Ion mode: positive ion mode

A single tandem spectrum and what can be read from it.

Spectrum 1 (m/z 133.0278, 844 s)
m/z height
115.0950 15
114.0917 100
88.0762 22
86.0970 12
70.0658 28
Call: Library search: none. Formula: undetermined.
